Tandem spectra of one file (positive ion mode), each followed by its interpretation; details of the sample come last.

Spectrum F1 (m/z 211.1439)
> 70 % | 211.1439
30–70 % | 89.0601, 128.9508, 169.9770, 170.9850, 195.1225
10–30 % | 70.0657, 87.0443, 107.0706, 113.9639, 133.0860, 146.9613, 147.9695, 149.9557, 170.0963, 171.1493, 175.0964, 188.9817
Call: Ion C11H19N2O2+, likely [M+H]+ of C11H18N2O2; structure open. Some main peaks are unassigned, so the spectrum may be mixed. Observed at 26.8 min.

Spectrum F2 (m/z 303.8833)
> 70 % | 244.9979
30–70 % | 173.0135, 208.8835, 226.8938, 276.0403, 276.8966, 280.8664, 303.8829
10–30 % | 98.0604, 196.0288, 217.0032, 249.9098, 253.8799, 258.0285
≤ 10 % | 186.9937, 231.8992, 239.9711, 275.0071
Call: Small ions: 98.0604 C5H8NO+. Formula: undetermined. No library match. Observed at 26.8 min.

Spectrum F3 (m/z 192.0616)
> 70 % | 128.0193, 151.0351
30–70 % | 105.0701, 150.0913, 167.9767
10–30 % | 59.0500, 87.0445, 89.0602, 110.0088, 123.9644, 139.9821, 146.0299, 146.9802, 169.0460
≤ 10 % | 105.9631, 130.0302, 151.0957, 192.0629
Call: Small ions: 89.0602 C4H9O2+. Formula: undetermined. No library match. Observed at 26.8 min.

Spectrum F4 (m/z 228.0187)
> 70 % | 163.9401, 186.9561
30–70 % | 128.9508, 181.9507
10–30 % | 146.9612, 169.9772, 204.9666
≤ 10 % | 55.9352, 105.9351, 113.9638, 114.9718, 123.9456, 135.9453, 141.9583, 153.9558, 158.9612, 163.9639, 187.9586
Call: Reads as inorganic or metal-containing ion. Observed at 26.8 min.

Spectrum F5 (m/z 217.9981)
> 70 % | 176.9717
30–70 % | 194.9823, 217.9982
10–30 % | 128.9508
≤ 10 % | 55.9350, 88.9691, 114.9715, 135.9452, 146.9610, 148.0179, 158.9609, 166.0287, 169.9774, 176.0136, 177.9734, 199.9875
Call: Reads as inorganic or metal-containing ion. Observed at 26.8 min.

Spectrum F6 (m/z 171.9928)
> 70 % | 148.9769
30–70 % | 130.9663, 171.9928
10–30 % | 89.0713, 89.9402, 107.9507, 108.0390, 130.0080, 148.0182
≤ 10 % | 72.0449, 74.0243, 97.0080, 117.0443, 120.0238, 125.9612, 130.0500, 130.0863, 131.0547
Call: Reads as inorganic or metal-containing ion. Observed at 26.8 min.

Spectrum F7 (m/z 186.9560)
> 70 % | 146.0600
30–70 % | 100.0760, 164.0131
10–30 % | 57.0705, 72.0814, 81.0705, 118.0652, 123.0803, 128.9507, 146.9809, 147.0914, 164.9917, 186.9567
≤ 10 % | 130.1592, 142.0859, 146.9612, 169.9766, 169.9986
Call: Formula: undetermined. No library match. Observed at 26.8 min.

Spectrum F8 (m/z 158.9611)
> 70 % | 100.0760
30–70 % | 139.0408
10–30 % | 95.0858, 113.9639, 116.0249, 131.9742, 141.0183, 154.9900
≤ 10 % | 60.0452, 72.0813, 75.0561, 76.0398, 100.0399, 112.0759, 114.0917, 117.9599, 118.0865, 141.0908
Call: Formula: undetermined. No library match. Observed at 26.8 min.

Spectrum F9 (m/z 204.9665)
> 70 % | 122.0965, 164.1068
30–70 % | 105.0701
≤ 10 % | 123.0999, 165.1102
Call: Formula: undetermined. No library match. Observed at 26.8 min.

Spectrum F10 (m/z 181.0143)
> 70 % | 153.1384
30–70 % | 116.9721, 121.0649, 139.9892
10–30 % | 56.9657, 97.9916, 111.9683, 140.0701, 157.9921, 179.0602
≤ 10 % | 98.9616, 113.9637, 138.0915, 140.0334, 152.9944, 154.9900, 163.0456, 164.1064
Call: Formula: undetermined. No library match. Observed at 26.8 min.

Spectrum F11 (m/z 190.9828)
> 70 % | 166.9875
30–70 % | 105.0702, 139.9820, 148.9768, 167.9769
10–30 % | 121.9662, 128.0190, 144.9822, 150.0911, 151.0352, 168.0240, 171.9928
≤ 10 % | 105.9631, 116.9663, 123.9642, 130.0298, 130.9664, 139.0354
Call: Probably not a sample metabolite as such: iron adduct ion, FeC5H11O2S+. Observed at 26.8 min.

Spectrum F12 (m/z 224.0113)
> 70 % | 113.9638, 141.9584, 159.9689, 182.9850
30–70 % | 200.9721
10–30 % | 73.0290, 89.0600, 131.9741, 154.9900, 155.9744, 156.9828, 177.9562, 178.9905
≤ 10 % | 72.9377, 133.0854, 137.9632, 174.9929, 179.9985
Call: Reads as inorganic or metal-containing ion. Observed at 26.8 min.

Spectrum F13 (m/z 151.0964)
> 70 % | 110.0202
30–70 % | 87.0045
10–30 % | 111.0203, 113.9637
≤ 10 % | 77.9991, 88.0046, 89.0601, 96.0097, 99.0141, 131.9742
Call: Best ion formula, uncertain: C6H15O4+. Some main peaks are unassigned, so the spectrum may be mixed. Observed at 26.8 min.

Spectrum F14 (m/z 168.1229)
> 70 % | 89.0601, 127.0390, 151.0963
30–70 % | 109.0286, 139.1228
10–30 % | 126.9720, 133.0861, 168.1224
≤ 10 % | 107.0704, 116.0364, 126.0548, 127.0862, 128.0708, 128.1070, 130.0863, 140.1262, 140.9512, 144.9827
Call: Ion C6H18NO4+, likely [M+NH4]+ of C6H14O4; structure open. Observed at 26.8 min.

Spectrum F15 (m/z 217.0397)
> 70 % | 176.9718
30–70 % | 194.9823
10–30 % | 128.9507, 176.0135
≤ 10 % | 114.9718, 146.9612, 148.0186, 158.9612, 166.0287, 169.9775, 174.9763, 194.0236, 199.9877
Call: Reads as inorganic or metal-containing ion. Observed at 26.8 min.

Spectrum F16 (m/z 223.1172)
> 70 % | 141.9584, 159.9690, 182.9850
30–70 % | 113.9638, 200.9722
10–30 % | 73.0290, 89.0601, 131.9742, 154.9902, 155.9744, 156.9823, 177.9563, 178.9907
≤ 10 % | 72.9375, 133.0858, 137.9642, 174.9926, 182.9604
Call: Best ion formula, uncertain: C9H19O6+. Some main peaks are unassigned, so the spectrum may be mixed. Observed at 26.8 min.

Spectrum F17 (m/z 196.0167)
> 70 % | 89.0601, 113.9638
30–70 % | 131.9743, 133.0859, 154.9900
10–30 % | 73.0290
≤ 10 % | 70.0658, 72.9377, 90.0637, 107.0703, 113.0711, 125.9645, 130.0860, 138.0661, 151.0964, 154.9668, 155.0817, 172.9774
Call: Probably not a sample metabolite as such: iron adduct ion, FeC6H10N3O+. Observed at 26.8 min.

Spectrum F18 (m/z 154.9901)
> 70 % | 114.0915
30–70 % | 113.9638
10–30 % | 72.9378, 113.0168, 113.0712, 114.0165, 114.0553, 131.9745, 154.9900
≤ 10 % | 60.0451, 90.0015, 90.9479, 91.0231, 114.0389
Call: Probably not a sample metabolite as such: iron adduct ion, FeC4H7N2O+. Observed at 26.8 min.

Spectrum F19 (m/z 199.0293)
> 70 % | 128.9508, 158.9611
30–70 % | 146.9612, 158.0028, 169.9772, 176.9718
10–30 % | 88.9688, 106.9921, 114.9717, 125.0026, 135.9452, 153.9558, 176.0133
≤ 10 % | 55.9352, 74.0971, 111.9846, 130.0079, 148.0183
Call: Reads as inorganic or metal-containing ion. Observed at 26.8 min.

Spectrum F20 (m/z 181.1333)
> 70 % | 181.1334 [C10H17N2O+ precursor]
30–70 % | 153.1384 [C9H17N2+ (loss of CO)]
10–30 % | 116.9723, 121.0650 [C8H9O+ (loss of C2H8N2)], 139.9894, 157.9926
≤ 10 % | 56.9655, 111.9684, 121.1011, 122.0678, 122.0963 [C8H12N+ (loss of C2H5NO)], 138.0914, 140.0340, 140.0697, 141.0658, 163.0455, 164.1068 [C10H14NO+ (loss of NH3)], 179.0608
Call: The ion is C10H17N2O+. This scan alone may not settle the call. Observed at 26.8 min.

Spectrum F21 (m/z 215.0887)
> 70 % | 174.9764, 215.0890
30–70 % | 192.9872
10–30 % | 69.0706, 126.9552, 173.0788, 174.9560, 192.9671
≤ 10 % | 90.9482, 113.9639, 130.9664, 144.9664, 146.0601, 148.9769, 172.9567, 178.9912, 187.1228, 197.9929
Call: The ion is C8H16NaO5+. Another ion of the same compound would help confirm this. Observed at 26.8 min.

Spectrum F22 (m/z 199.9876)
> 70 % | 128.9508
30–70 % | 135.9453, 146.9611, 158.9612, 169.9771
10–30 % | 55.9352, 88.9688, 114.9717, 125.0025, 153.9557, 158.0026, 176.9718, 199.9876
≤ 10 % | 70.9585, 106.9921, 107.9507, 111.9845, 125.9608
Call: Reads as inorganic or metal-containing ion. Observed at 26.9 min.

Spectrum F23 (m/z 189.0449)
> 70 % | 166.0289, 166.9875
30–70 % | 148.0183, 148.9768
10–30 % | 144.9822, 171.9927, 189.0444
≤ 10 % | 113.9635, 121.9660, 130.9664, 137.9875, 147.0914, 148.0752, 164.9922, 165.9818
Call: Probably not a sample metabolite as such: iron adduct ion, FeC6H15NO2+. Observed at 26.9 min.

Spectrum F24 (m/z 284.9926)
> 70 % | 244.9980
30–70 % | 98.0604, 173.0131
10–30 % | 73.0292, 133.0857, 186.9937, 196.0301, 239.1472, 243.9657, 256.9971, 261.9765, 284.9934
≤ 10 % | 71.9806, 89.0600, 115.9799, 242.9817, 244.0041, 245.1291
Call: Probably not a sample metabolite as such: iron adduct ion, FeC9H11NO6+. Observed at 26.9 min.

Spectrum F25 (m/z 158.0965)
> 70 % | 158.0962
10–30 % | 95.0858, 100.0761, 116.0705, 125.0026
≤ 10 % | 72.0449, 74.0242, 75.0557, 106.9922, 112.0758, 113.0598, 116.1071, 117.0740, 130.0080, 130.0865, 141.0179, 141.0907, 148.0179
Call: Formula: undetermined. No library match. Observed at 26.9 min.

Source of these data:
The study covers: Maribacter ulvicola strain DSM 15366, Algoriphagus sp. PR1, Zobellia uliginosa, Labrenzia sp. 011
Sample metadata: medium: marine broth; extract: SPE with methanol steps (20, 50, 100%)
Project: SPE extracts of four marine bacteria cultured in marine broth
Tags: Marine bacteria
